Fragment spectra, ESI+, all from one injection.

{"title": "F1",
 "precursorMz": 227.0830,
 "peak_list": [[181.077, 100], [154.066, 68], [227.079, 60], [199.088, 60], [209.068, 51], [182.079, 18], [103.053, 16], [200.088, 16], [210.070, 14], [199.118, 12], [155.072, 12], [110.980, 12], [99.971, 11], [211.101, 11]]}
C13H11N2O2+; most likely C13H10N2O2 as [M+H]+. No structure assigned. Estimated probability 0.70. Retention 3.2 min.
Peak assignments: m/z 103.053 C8H7+; m/z 154.066 C11H8N+ (C2H3NO2 lost); m/z 181.077 C12H9N2+ (CH2O2 lost); m/z 199.088 C12H11N2O+ (CO lost); m/z 209.068 C13H9N2O+ (H2O lost)

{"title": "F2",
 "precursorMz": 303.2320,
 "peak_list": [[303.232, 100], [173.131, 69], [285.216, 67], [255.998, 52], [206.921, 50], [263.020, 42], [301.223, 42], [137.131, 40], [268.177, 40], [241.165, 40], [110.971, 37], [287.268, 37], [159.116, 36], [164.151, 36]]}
Tentative composition C20H31O2+. Much of the strong signal is not assigned to this ion. Retention 8.8 min.

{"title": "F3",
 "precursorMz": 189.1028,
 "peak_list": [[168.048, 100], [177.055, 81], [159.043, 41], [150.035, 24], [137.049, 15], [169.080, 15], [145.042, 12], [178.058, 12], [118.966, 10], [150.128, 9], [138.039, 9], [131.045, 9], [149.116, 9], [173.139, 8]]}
No confident match or formula. Retention 3.0 min.

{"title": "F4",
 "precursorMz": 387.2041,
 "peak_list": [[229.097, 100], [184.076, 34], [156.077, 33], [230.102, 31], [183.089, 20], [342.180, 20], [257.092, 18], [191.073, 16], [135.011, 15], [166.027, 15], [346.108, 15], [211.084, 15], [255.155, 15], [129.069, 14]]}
Mass differences fit CH3NO to 342.180. Ranked ion formulas (unconfirmed): C20H27N4O4+ (75% of fragment height). Retention 5.0 min.

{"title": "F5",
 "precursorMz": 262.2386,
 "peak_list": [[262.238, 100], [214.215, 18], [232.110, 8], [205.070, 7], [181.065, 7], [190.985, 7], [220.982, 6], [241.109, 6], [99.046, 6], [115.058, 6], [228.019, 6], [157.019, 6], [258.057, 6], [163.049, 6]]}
Ion formula C14H32NO3+; adduct and structure open. A better scan would help confirm this. Retention 6.1 min.

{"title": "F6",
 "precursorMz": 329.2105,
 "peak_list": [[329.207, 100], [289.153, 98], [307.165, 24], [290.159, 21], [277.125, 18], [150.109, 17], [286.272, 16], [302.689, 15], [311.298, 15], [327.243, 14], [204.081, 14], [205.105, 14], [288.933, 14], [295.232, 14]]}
Not annotated. Retention 8.9 min.

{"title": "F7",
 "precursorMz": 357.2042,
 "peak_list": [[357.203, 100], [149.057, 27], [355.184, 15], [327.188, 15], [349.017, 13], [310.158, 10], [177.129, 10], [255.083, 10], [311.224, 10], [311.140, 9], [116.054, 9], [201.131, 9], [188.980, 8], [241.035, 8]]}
Tentative composition C20H30NaO4+. This ion alone may not settle the call. Retention 8.4 min.

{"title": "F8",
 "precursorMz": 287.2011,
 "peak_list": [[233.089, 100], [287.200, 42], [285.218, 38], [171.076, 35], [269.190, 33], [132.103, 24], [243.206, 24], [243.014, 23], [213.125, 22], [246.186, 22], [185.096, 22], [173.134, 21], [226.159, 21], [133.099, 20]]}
Mass differences fit H2O to 269.190. Retention 8.9 min.

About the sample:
Organism: Streptococcus infantis
MS platform: maXis
Material: biofilm extract
Project: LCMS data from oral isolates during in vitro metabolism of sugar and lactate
Keywords: oral bacteria
MassIVE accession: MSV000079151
